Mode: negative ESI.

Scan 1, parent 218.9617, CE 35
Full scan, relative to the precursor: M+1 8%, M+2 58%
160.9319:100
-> Ion formula probably C8H5Cl2O3-. Some main peaks are unassigned, so the spectrum may be mixed. Eluted at 54.3 min.

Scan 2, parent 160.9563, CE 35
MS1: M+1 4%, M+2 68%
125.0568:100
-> Ion formula probably C6H3Cl2O-. Possibly formed in the source. Some main peaks are unassigned, so the spectrum may be mixed. Eluted at 54.3 min.

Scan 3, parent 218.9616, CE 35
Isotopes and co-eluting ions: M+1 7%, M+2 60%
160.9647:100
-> Ion formula probably C8H5Cl2O3-. Some main peaks are unassigned, so the spectrum may be mixed. Eluted at 54.3 min.

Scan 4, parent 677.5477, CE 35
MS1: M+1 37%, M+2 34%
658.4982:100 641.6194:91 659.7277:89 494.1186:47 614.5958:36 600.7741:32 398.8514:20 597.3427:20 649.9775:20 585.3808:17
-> Likely inorganic or metal-containing ion. Confidence 0.65. Eluted at 54.3 min.

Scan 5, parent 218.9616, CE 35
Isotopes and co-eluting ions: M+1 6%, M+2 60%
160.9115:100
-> Ion formula probably C8H5Cl2O3-. This scan alone may not settle the call. Some main peaks are unassigned, so the spectrum may be mixed. Eluted at 54.3 min.

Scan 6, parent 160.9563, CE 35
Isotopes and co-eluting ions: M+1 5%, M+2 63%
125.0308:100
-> Ion formula probably C6H3Cl2O-. Possibly formed in the source. Some main peaks are unassigned, so the spectrum may be mixed. Eluted at 54.3 min.

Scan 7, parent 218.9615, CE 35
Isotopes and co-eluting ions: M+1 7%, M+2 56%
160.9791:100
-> Ion formula probably C8H5Cl2O3-. This scan alone may not settle the call. Some main peaks are unassigned, so the spectrum may be mixed. Eluted at 54.4 min.

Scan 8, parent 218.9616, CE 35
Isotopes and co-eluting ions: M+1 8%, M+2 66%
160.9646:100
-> Ion formula probably C8H5Cl2O3-. Some main peaks are unassigned, so the spectrum may be mixed. Eluted at 54.4 min.

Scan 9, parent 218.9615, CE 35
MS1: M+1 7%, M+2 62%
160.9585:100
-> The ion is C8H5Cl2O3-. Some main peaks are unassigned, so the spectrum may be mixed. Eluted at 54.4 min.

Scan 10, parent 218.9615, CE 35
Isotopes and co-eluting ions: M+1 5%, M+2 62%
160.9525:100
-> Ion formula probably C8H5Cl2O3-. Some main peaks are unassigned, so the spectrum may be mixed. Eluted at 54.4 min.

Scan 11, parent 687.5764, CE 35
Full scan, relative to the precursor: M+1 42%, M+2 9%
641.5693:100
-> Likely inorganic or metal-containing ion. This scan alone may not settle the call. Confidence 0.78. Eluted at 54.4 min.

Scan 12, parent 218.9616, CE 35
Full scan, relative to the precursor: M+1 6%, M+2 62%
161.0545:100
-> Ion formula probably C8H5Cl2O3-. This scan alone may not settle the call. Some main peaks are unassigned, so the spectrum may be mixed. Eluted at 54.5 min.

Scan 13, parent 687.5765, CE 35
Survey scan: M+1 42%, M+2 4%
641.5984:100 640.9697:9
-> Likely inorganic or metal-containing ion. This scan alone may not settle the call. Confidence 0.78. Eluted at 54.5 min.

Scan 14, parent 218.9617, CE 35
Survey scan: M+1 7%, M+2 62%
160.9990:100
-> Ion formula probably C8H5Cl2O3-. This scan alone may not settle the call. Some main peaks are unassigned, so the spectrum may be mixed. Eluted at 54.5 min.

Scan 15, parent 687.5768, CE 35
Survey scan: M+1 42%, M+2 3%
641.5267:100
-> Likely inorganic or metal-containing ion. This scan alone may not settle the call. Confidence 0.78. Eluted at 54.5 min.

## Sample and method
Listed for the study as a whole: Jatropha curcas, blank sample
Mass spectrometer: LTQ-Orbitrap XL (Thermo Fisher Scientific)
Sample: isolate: KDRI2022_SE15_JC0003; organism: Jatropha curcas; tissue: fruit
Dataset: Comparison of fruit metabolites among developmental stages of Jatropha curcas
